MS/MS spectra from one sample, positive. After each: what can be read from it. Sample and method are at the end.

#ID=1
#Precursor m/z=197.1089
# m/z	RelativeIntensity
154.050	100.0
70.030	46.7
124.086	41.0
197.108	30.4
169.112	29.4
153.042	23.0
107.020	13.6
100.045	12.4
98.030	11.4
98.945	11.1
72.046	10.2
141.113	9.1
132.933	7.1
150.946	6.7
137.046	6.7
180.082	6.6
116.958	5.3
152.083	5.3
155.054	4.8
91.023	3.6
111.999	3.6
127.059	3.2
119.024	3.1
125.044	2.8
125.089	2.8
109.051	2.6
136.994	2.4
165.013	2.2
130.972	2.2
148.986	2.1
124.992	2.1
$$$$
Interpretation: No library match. No confident formula. Eluted at 97 s.

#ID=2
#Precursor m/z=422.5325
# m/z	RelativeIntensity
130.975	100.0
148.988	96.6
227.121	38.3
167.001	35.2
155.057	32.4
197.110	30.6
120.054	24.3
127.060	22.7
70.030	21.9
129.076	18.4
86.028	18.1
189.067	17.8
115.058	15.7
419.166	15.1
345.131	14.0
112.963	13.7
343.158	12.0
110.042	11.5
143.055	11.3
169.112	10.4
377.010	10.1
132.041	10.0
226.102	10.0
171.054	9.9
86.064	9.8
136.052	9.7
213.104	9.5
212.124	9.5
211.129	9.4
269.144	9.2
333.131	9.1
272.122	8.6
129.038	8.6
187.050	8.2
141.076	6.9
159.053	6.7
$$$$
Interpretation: Reads as inorganic or metal-containing ion. A better scan would help confirm this. Estimated probability 0.78. Eluted at 122 s.

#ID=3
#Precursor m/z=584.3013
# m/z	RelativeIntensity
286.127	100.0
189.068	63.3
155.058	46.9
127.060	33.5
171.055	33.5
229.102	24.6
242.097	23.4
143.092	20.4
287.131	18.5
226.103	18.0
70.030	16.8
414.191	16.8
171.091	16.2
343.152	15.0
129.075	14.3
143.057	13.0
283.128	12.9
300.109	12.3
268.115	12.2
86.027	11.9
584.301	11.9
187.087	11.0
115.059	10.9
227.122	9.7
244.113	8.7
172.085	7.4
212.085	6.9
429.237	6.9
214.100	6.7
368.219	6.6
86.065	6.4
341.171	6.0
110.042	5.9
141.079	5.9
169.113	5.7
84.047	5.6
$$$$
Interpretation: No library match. No confident formula. By mass alone: 171.091 C11H11N2+, 143.092 C5H11N4O+. Eluted at 128 s.

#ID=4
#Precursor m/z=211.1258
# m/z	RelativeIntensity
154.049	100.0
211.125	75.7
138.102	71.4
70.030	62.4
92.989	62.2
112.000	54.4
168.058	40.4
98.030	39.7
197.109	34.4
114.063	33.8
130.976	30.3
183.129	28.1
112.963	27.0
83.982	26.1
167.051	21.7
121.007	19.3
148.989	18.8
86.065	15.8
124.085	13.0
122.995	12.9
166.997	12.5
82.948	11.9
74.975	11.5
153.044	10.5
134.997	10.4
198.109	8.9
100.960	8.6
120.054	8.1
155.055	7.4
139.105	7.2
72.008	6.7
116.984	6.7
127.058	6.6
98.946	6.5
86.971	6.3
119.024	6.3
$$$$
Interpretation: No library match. No confident formula. Eluted at 108 s.

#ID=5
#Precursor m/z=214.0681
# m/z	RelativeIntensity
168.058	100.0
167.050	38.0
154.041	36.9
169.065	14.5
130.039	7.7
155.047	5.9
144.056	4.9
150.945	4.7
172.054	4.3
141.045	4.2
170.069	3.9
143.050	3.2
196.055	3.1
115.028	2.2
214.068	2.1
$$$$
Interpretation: Reads as calcium adduct ion (CaC12H14O+). Estimated probability 0.53. Eluted at 104 s.

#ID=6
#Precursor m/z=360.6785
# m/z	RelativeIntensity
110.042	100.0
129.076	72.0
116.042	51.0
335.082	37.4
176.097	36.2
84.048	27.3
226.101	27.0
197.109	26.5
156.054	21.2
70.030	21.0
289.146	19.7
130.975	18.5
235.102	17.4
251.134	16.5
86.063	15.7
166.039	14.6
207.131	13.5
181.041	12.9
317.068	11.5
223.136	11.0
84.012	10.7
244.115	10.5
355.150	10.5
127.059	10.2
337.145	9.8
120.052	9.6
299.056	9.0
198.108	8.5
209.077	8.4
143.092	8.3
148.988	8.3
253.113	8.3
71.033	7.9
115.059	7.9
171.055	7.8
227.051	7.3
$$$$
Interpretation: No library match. No confident formula. By mass alone: 143.092 C5H11N4O+. Eluted at 113 s.

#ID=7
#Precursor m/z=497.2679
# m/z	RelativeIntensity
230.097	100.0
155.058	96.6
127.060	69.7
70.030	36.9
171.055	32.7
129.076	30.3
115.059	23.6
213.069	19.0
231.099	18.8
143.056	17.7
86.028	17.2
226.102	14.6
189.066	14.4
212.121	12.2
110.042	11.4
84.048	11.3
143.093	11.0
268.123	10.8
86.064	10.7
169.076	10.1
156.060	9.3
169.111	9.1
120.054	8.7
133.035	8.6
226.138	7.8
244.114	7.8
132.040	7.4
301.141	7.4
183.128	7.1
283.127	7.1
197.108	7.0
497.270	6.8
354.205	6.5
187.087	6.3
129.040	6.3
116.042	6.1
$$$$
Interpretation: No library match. No confident formula. By mass alone: 143.093 C5H11N4O+. Eluted at 138 s.

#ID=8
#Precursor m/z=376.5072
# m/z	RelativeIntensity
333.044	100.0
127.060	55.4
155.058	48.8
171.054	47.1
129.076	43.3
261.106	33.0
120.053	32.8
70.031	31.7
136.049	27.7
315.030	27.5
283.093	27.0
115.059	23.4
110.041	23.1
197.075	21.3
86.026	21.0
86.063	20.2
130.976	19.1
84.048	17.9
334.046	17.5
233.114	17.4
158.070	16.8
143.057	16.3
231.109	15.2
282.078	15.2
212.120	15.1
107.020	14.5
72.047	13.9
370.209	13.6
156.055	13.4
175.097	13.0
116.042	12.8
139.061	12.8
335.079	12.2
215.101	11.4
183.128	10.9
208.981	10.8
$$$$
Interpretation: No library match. No confident formula. By mass alone: 139.061 C5H7N4O+. Eluted at 96 s.

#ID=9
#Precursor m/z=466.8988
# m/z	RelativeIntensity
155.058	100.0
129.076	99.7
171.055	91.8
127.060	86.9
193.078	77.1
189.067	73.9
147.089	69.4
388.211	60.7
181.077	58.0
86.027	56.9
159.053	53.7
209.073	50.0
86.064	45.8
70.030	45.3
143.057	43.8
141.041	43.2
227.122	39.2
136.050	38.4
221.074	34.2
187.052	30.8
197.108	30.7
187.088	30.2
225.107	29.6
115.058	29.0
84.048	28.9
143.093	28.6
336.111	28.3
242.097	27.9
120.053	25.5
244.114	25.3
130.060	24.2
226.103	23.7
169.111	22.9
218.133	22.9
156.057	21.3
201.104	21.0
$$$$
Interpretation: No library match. No confident formula. By mass alone: 143.093 C5H11N4O+. Eluted at 129 s.

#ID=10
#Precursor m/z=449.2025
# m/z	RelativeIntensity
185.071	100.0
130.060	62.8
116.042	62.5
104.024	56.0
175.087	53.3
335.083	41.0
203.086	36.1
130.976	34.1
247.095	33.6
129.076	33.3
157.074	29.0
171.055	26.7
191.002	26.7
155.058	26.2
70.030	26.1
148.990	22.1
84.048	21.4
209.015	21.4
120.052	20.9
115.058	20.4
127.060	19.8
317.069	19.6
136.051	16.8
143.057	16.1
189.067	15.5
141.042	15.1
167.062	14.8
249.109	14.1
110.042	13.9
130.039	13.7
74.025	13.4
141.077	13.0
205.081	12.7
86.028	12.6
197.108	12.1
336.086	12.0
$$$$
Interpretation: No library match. No confident formula. By mass alone: 141.077 C5H9N4O+. Eluted at 112 s.

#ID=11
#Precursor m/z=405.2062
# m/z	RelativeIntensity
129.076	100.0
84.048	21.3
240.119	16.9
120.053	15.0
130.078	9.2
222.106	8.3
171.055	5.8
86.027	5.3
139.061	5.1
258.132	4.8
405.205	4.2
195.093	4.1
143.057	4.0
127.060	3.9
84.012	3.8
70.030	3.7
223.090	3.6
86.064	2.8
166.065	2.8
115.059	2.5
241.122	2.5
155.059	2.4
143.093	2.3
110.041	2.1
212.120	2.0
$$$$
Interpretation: Reads as magnesium adduct ion (MgC14H34N2O8Na+). Estimated probability 0.58. Eluted at 131 s.

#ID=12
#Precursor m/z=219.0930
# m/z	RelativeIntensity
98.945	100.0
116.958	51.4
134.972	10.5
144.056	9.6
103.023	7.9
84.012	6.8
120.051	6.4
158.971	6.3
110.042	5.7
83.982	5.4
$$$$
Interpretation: Reads as inorganic or metal-containing ion. Estimated probability 0.80. Eluted at 106 s.

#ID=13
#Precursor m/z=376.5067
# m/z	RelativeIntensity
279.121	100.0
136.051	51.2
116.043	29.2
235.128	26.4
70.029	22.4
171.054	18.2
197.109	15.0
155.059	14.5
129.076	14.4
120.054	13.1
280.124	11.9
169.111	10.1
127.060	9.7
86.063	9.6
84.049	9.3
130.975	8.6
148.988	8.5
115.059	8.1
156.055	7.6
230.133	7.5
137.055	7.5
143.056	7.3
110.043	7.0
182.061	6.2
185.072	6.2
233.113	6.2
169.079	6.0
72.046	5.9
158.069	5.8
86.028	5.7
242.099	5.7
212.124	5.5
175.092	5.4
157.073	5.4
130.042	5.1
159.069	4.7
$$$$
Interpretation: Reads as inorganic or metal-containing ion. A better scan would help confirm this. Estimated probability 0.72. Eluted at 119 s.

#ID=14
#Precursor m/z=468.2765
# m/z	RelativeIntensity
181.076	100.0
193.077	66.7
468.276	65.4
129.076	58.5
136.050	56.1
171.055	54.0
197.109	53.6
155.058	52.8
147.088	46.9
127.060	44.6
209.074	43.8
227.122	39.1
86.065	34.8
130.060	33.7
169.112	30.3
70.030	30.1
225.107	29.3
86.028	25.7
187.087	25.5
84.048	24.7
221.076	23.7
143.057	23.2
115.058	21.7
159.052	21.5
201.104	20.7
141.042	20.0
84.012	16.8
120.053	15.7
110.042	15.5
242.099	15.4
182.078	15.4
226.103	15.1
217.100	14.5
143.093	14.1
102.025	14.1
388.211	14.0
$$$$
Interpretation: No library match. No confident formula. By mass alone: 143.093 C5H11N4O+. Eluted at 127 s.

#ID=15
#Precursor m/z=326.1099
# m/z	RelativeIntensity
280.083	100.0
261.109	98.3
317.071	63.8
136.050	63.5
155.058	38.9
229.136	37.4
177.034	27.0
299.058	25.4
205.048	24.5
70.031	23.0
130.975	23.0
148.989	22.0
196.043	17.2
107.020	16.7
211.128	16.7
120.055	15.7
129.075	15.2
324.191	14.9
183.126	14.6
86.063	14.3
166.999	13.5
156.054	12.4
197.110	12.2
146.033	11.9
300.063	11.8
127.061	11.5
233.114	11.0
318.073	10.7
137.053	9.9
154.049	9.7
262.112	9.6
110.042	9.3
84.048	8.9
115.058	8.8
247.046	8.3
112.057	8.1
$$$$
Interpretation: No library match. No confident formula. By mass alone: 136.050 C6H6N3O+. Eluted at 100 s.

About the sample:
Sample origin: Micrococcus sp.
MS platform: impact HD
Preparation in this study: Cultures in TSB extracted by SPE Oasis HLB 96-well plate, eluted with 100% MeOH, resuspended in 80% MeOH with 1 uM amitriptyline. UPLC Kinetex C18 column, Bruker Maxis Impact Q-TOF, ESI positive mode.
Material: culture extract of skin isolate
Extract: SPE HLB, 100% MeOH elution
Medium: TSB
Setting: human skin isolate
Project: Human Skin Microbiome Isolates
